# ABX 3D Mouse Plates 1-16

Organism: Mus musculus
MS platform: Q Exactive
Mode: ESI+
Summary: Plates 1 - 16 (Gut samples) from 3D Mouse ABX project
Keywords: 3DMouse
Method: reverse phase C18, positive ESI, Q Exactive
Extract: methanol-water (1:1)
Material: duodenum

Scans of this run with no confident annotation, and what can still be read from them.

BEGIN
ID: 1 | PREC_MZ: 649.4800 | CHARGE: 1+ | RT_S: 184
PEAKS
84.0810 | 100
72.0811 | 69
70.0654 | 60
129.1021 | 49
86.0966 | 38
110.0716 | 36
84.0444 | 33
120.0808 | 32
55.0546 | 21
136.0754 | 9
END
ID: Small ions: 136.0754 C8H10NO+, 129.1021 C6H13N2O+, 120.0808 C8H10N+, 110.0716 C5H8N3+, 86.0966 C5H12N+, 84.0810 C5H10N+, 84.0444 C4H6NO+, 72.0811 C4H10N+, 70.0654 C4H8N+, 55.0546 C4H7+. Often a marker: 120.0808 (phenylalanine immonium), 110.0716 (histidine immonium), 86.0966 (leucine or isoleucine immonium); isomers are possible.

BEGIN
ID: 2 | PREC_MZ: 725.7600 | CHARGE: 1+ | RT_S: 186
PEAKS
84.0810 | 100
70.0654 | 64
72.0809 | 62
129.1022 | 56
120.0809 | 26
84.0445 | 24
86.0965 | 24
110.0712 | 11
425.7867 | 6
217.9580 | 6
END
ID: Ranked ion formulas (unconfirmed): C45H97N4O2+ (score 0.14, explains 84%). Small ions: 129.1022 C6H13N2O+, 120.0809 C8H10N+, 110.0712 C5H8N3+, 86.0965 C5H12N+, 84.0810 C5H10N+, 84.0445 C4H6NO+, 72.0809 C4H10N+, 70.0654 C4H8N+. Often a marker: 120.0809 (phenylalanine immonium), 86.0965 (leucine or isoleucine immonium), 84.0810 (lysine or pipecolate immonium); isomers are possible.

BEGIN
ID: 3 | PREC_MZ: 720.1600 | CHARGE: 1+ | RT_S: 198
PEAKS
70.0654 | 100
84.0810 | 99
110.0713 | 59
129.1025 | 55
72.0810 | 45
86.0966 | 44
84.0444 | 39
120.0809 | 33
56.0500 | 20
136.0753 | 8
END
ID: Small ions: 136.0753 C8H10NO+, 129.1025 C6H13N2O+, 120.0809 C8H10N+, 110.0713 C5H8N3+, 86.0966 C5H12N+, 84.0810 C5H10N+, 84.0444 C4H6NO+, 72.0810 C4H10N+, 70.0654 C4H8N+, 56.0500 C3H6N+. Often a marker: 120.0809 (phenylalanine immonium), 110.0713 (histidine immonium), 86.0966 (leucine or isoleucine immonium); isomers are possible.

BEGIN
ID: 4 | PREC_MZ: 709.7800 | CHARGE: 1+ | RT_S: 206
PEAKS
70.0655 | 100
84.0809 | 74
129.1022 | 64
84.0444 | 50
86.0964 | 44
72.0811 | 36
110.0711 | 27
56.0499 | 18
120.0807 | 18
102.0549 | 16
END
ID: Small ions: 129.1022 C6H13N2O+, 120.0807 C8H10N+, 110.0711 C5H8N3+, 102.0549 C4H8NO2+, 86.0964 C5H12N+, 84.0809 C5H10N+, 84.0444 C4H6NO+, 72.0811 C4H10N+, 70.0655 C4H8N+, 56.0499 C3H6N+. Often a marker: 120.0807 (phenylalanine immonium), 110.0711 (histidine immonium), 86.0964 (leucine or isoleucine immonium); isomers are possible.

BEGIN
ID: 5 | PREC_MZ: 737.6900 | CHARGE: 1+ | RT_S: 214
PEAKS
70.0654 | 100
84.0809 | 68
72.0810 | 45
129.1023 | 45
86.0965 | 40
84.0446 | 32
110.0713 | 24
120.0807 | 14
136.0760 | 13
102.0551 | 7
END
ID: Ranked ion formulas (unconfirmed): C49H89N2O2+ (score 0.34, explains 84%). Small ions: 136.0760 C8H10NO+, 129.1023 C6H13N2O+, 120.0807 C8H10N+, 110.0713 C5H8N3+, 102.0551 C4H8NO2+, 86.0965 C5H12N+, 84.0809 C5H10N+, 84.0446 C4H6NO+, 72.0810 C4H10N+, 70.0654 C4H8N+. Often a marker: 110.0713 (histidine immonium), 86.0965 (leucine or isoleucine immonium), 84.0809 (lysine or pipecolate immonium); isomers are possible.

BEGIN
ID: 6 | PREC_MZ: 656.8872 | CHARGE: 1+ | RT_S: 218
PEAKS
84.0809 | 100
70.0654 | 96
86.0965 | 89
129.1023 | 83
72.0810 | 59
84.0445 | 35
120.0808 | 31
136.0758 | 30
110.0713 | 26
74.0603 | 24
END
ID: Small ions: 136.0758 C8H10NO+, 129.1023 C6H13N2O+, 120.0808 C8H10N+, 110.0713 C5H8N3+, 86.0965 C5H12N+, 84.0809 C5H10N+, 84.0445 C4H6NO+, 74.0603 C3H8NO+, 72.0810 C4H10N+, 70.0654 C4H8N+. Often a marker: 136.0758 (tyrosine immonium), 120.0808 (phenylalanine immonium), 110.0713 (histidine immonium); isomers are possible.

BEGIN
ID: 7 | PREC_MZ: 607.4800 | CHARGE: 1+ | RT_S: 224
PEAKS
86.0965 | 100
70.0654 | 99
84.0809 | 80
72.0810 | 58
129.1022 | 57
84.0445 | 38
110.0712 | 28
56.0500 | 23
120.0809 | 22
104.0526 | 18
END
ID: Small ions: 129.1022 C6H13N2O+, 120.0809 C8H10N+, 110.0712 C5H8N3+, 86.0965 C5H12N+, 84.0809 C5H10N+, 84.0445 C4H6NO+, 72.0810 C4H10N+, 70.0654 C4H8N+, 56.0500 C3H6N+. Often a marker: 120.0809 (phenylalanine immonium), 110.0712 (histidine immonium), 86.0965 (leucine or isoleucine immonium); isomers are possible.

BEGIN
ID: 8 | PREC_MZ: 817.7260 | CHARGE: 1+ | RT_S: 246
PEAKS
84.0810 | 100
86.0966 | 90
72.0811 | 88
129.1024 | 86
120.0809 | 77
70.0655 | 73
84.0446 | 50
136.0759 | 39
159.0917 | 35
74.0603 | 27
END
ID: Small ions: 159.0917 C10H11N2+, 136.0759 C8H10NO+, 129.1024 C6H13N2O+, 120.0809 C8H10N+, 86.0966 C5H12N+, 84.0810 C5H10N+, 84.0446 C4H6NO+, 74.0603 C3H8NO+, 72.0811 C4H10N+, 70.0655 C4H8N+. Often a marker: 159.0917 (tryptophan immonium), 136.0759 (tyrosine immonium), 120.0809 (phenylalanine immonium); isomers are possible.

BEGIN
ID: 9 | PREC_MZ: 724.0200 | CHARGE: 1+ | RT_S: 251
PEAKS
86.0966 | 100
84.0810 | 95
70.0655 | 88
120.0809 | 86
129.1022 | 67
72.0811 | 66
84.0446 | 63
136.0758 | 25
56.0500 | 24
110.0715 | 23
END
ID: Small ions: 136.0758 C8H10NO+, 129.1022 C6H13N2O+, 120.0809 C8H10N+, 110.0715 C5H8N3+, 86.0966 C5H12N+, 84.0810 C5H10N+, 84.0446 C4H6NO+, 72.0811 C4H10N+, 70.0655 C4H8N+, 56.0500 C3H6N+. Often a marker: 136.0758 (tyrosine immonium), 120.0809 (phenylalanine immonium), 110.0715 (histidine immonium); isomers are possible.

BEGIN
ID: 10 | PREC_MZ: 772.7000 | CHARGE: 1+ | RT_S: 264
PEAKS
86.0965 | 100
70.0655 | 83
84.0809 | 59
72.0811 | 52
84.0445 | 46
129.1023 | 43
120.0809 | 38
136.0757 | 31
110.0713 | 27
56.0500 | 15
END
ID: Small ions: 136.0757 C8H10NO+, 129.1023 C6H13N2O+, 120.0809 C8H10N+, 110.0713 C5H8N3+, 86.0965 C5H12N+, 84.0809 C5H10N+, 84.0445 C4H6NO+, 72.0811 C4H10N+, 70.0655 C4H8N+, 56.0500 C3H6N+. Often a marker: 136.0757 (tyrosine immonium), 120.0809 (phenylalanine immonium), 110.0713 (histidine immonium); isomers are possible.

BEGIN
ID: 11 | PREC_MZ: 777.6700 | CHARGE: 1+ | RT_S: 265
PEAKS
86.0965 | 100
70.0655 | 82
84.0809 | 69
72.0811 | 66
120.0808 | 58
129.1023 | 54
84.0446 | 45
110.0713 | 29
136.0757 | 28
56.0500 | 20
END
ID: Small ions: 136.0757 C8H10NO+, 129.1023 C6H13N2O+, 120.0808 C8H10N+, 110.0713 C5H8N3+, 86.0965 C5H12N+, 84.0809 C5H10N+, 84.0446 C4H6NO+, 72.0811 C4H10N+, 70.0655 C4H8N+, 56.0500 C3H6N+. Often a marker: 136.0757 (tyrosine immonium), 120.0808 (phenylalanine immonium), 110.0713 (histidine immonium); isomers are possible.

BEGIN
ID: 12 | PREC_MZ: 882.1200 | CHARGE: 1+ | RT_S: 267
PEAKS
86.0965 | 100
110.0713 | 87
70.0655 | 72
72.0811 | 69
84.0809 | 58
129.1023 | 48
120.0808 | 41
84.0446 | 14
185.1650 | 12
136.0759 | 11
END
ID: Small ions: 136.0759 C8H10NO+, 129.1023 C6H13N2O+, 120.0808 C8H10N+, 110.0713 C5H8N3+, 86.0965 C5H12N+, 84.0809 C5H10N+, 84.0446 C4H6NO+, 72.0811 C4H10N+, 70.0655 C4H8N+. Often a marker: 120.0808 (phenylalanine immonium), 110.0713 (histidine immonium), 86.0965 (leucine or isoleucine immonium); isomers are possible.

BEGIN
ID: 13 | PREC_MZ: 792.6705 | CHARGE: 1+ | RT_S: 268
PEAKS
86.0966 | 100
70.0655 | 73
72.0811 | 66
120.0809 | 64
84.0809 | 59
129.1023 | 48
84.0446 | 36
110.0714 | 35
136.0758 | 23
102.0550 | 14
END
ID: Small ions: 136.0758 C8H10NO+, 129.1023 C6H13N2O+, 120.0809 C8H10N+, 110.0714 C5H8N3+, 102.0550 C4H8NO2+, 86.0966 C5H12N+, 84.0809 C5H10N+, 84.0446 C4H6NO+, 72.0811 C4H10N+, 70.0655 C4H8N+. Often a marker: 136.0758 (tyrosine immonium), 120.0809 (phenylalanine immonium), 110.0714 (histidine immonium); isomers are possible.

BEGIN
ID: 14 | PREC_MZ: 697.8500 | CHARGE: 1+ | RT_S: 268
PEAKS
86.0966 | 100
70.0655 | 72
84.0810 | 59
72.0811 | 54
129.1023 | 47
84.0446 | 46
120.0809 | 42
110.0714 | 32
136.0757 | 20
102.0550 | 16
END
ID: Small ions: 136.0757 C8H10NO+, 129.1023 C6H13N2O+, 120.0809 C8H10N+, 110.0714 C5H8N3+, 102.0550 C4H8NO2+, 86.0966 C5H12N+, 84.0810 C5H10N+, 84.0446 C4H6NO+, 72.0811 C4H10N+, 70.0655 C4H8N+. Often a marker: 136.0757 (tyrosine immonium), 120.0809 (phenylalanine immonium), 110.0714 (histidine immonium); isomers are possible.

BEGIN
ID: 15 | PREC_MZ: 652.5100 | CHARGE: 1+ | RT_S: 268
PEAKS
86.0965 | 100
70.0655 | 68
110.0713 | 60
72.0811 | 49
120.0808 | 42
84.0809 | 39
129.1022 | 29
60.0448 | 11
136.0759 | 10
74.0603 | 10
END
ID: Small ions: 136.0759 C8H10NO+, 129.1022 C6H13N2O+, 120.0808 C8H10N+, 110.0713 C5H8N3+, 86.0965 C5H12N+, 84.0809 C5H10N+, 74.0603 C3H8NO+, 72.0811 C4H10N+, 70.0655 C4H8N+, 60.0448 C2H6NO+. Often a marker: 120.0808 (phenylalanine immonium), 110.0713 (histidine immonium), 86.0965 (leucine or isoleucine immonium); isomers are possible.

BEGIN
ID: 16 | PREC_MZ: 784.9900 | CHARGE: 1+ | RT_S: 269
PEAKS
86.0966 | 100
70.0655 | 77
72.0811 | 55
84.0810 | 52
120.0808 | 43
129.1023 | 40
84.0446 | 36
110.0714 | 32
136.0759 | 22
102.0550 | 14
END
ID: Small ions: 136.0759 C8H10NO+, 129.1023 C6H13N2O+, 120.0808 C8H10N+, 110.0714 C5H8N3+, 102.0550 C4H8NO2+, 86.0966 C5H12N+, 84.0810 C5H10N+, 84.0446 C4H6NO+, 72.0811 C4H10N+, 70.0655 C4H8N+. Often a marker: 136.0759 (tyrosine immonium), 120.0808 (phenylalanine immonium), 110.0714 (histidine immonium); isomers are possible.

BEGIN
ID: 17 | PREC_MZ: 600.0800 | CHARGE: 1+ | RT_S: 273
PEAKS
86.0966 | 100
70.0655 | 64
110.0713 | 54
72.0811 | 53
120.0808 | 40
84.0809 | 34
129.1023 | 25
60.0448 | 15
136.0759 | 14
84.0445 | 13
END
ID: Small ions: 136.0759 C8H10NO+, 129.1023 C6H13N2O+, 120.0808 C8H10N+, 110.0713 C5H8N3+, 86.0966 C5H12N+, 84.0809 C5H10N+, 84.0445 C4H6NO+, 72.0811 C4H10N+, 70.0655 C4H8N+, 60.0448 C2H6NO+. Often a marker: 120.0808 (phenylalanine immonium), 110.0713 (histidine immonium), 86.0966 (leucine or isoleucine immonium); isomers are possible.

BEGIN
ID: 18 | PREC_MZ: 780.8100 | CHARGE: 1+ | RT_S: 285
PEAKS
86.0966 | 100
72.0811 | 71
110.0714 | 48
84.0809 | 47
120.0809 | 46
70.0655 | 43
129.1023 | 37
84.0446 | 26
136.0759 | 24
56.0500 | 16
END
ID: Small ions: 136.0759 C8H10NO+, 129.1023 C6H13N2O+, 120.0809 C8H10N+, 110.0714 C5H8N3+, 86.0966 C5H12N+, 84.0809 C5H10N+, 84.0446 C4H6NO+, 72.0811 C4H10N+, 70.0655 C4H8N+, 56.0500 C3H6N+. Often a marker: 136.0759 (tyrosine immonium), 120.0809 (phenylalanine immonium), 110.0714 (histidine immonium); isomers are possible.

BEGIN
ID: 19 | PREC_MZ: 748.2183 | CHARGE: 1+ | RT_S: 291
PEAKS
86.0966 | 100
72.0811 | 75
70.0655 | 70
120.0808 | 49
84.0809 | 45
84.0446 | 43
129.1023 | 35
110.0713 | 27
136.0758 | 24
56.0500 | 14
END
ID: Ranked ion formulas (unconfirmed): C33H38N3O17+ (score 0.15, explains 98%). Small ions: 136.0758 C8H10NO+, 129.1023 C6H13N2O+, 120.0808 C8H10N+, 110.0713 C5H8N3+, 86.0966 C5H12N+, 84.0809 C5H10N+, 84.0446 C4H6NO+, 72.0811 C4H10N+, 70.0655 C4H8N+, 56.0500 C3H6N+. Often a marker: 136.0758 (tyrosine immonium), 120.0808 (phenylalanine immonium), 110.0713 (histidine immonium); isomers are possible.

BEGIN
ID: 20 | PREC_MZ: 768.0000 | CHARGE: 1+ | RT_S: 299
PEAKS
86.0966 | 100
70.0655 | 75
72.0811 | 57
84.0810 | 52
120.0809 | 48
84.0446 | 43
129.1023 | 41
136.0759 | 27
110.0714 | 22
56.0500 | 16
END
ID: Small ions: 136.0759 C8H10NO+, 129.1023 C6H13N2O+, 120.0809 C8H10N+, 110.0714 C5H8N3+, 86.0966 C5H12N+, 84.0810 C5H10N+, 84.0446 C4H6NO+, 72.0811 C4H10N+, 70.0655 C4H8N+, 56.0500 C3H6N+. Often a marker: 136.0759 (tyrosine immonium), 120.0809 (phenylalanine immonium), 110.0714 (histidine immonium); isomers are possible.

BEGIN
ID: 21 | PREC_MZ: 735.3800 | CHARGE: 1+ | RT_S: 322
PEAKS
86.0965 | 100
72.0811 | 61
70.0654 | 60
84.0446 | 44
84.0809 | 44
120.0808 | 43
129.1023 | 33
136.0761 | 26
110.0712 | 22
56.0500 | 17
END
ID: Small ions: 136.0761 C8H10NO+, 129.1023 C6H13N2O+, 120.0808 C8H10N+, 110.0712 C5H8N3+, 86.0965 C5H12N+, 84.0809 C5H10N+, 84.0446 C4H6NO+, 72.0811 C4H10N+, 70.0654 C4H8N+, 56.0500 C3H6N+. Often a marker: 136.0761 (tyrosine immonium), 120.0808 (phenylalanine immonium), 110.0712 (histidine immonium); isomers are possible.

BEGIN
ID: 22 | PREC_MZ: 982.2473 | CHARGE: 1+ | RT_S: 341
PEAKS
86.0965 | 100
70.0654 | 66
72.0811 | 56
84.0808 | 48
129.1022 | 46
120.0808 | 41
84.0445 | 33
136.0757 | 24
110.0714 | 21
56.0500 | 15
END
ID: Small ions: 136.0757 C8H10NO+, 129.1022 C6H13N2O+, 120.0808 C8H10N+, 110.0714 C5H8N3+, 86.0965 C5H12N+, 84.0808 C5H10N+, 84.0445 C4H6NO+, 72.0811 C4H10N+, 70.0654 C4H8N+, 56.0500 C3H6N+. Often a marker: 136.0757 (tyrosine immonium), 120.0808 (phenylalanine immonium), 110.0714 (histidine immonium); isomers are possible.

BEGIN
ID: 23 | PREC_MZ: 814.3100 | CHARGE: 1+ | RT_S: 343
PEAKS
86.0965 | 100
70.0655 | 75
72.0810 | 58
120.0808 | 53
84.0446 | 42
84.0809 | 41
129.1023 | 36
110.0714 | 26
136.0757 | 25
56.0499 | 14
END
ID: Small ions: 136.0757 C8H10NO+, 129.1023 C6H13N2O+, 120.0808 C8H10N+, 110.0714 C5H8N3+, 86.0965 C5H12N+, 84.0809 C5H10N+, 84.0446 C4H6NO+, 72.0810 C4H10N+, 70.0655 C4H8N+, 56.0499 C3H6N+. Often a marker: 136.0757 (tyrosine immonium), 120.0808 (phenylalanine immonium), 110.0714 (histidine immonium); isomers are possible.

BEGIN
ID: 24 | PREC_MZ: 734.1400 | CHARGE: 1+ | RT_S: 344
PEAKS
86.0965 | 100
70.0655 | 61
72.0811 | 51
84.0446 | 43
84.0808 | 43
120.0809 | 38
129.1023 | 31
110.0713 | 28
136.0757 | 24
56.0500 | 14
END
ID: Small ions: 136.0757 C8H10NO+, 129.1023 C6H13N2O+, 120.0809 C8H10N+, 110.0713 C5H8N3+, 86.0965 C5H12N+, 84.0808 C5H10N+, 84.0446 C4H6NO+, 72.0811 C4H10N+, 70.0655 C4H8N+, 56.0500 C3H6N+. Often a marker: 136.0757 (tyrosine immonium), 120.0809 (phenylalanine immonium), 110.0713 (histidine immonium); isomers are possible.

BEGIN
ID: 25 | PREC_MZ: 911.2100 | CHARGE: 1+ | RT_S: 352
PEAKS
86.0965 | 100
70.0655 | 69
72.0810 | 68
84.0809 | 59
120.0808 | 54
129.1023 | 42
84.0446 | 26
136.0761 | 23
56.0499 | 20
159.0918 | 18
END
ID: Small ions: 159.0918 C10H11N2+, 136.0761 C8H10NO+, 129.1023 C6H13N2O+, 120.0808 C8H10N+, 86.0965 C5H12N+, 84.0809 C5H10N+, 84.0446 C4H6NO+, 72.0810 C4H10N+, 70.0655 C4H8N+, 56.0499 C3H6N+. Often a marker: 159.0918 (tryptophan immonium), 136.0761 (tyrosine immonium), 120.0808 (phenylalanine immonium); isomers are possible.

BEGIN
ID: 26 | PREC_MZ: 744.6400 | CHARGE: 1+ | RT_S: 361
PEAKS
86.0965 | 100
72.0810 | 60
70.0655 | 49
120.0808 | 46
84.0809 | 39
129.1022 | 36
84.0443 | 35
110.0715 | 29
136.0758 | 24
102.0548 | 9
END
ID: Small ions: 136.0758 C8H10NO+, 129.1022 C6H13N2O+, 120.0808 C8H10N+, 110.0715 C5H8N3+, 102.0548 C4H8NO2+, 86.0965 C5H12N+, 84.0809 C5H10N+, 84.0443 C4H6NO+, 72.0810 C4H10N+, 70.0655 C4H8N+. Often a marker: 136.0758 (tyrosine immonium), 120.0808 (phenylalanine immonium), 110.0715 (histidine immonium); isomers are possible.

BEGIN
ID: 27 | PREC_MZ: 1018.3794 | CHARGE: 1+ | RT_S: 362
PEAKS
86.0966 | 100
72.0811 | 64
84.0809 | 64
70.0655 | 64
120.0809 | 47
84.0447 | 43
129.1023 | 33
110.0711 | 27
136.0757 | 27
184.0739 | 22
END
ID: Small ions: 136.0757 C8H10NO+, 129.1023 C6H13N2O+, 120.0809 C8H10N+, 110.0711 C5H8N3+, 86.0966 C5H12N+, 84.0809 C5H10N+, 84.0447 C4H6NO+, 72.0811 C4H10N+, 70.0655 C4H8N+. Often a marker: 136.0757 (tyrosine immonium), 120.0809 (phenylalanine immonium), 110.0711 (histidine immonium); isomers are possible.

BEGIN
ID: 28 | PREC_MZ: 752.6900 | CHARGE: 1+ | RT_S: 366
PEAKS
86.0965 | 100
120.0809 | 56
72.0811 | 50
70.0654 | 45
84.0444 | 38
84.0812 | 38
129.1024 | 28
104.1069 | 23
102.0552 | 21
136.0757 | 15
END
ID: Ranked ion formulas (unconfirmed): C45H90N3O5+ (score 0.11, explains 93%). Small ions: 136.0757 C8H10NO+, 129.1024 C6H13N2O+, 120.0809 C8H10N+, 104.1069 C5H14NO+, 102.0552 C4H8NO2+, 86.0965 C5H12N+, 84.0812 C5H10N+, 84.0444 C4H6NO+, 72.0811 C4H10N+, 70.0654 C4H8N+. Often a marker: 136.0757 (tyrosine immonium), 120.0809 (phenylalanine immonium), 104.1069 (choline); isomers are possible.

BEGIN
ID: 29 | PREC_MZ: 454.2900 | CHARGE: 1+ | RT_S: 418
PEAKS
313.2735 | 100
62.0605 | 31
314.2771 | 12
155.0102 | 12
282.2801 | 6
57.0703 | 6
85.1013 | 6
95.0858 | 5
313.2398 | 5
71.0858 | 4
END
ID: Small ions: 95.0858 C7H11+, 85.1013 C6H13+, 62.0605 C2H8NO+, 57.0703 C4H9+.

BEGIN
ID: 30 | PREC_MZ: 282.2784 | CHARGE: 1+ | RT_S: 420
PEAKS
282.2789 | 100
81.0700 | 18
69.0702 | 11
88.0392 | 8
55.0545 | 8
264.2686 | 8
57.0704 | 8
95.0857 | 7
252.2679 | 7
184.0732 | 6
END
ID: Mass differences fit H2O to 264.2686, CH2O to 252.2679. Small ions: 95.0857 C7H11+, 81.0700 C6H9+, 69.0702 C5H9+, 57.0704 C4H9+, 55.0545 C4H7+.

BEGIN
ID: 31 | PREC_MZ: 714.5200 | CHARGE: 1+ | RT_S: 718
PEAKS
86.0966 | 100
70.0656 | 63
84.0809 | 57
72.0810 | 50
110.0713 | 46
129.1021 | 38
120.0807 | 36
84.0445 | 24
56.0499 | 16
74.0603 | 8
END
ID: Ranked ion formulas (unconfirmed): C45H68N3O4+ (score 0.22, explains 90%). Small ions: 129.1021 C6H13N2O+, 120.0807 C8H10N+, 110.0713 C5H8N3+, 86.0966 C5H12N+, 84.0809 C5H10N+, 84.0445 C4H6NO+, 74.0603 C3H8NO+, 72.0810 C4H10N+, 70.0656 C4H8N+, 56.0499 C3H6N+. Often a marker: 120.0807 (phenylalanine immonium), 110.0713 (histidine immonium), 86.0966 (leucine or isoleucine immonium); isomers are possible.
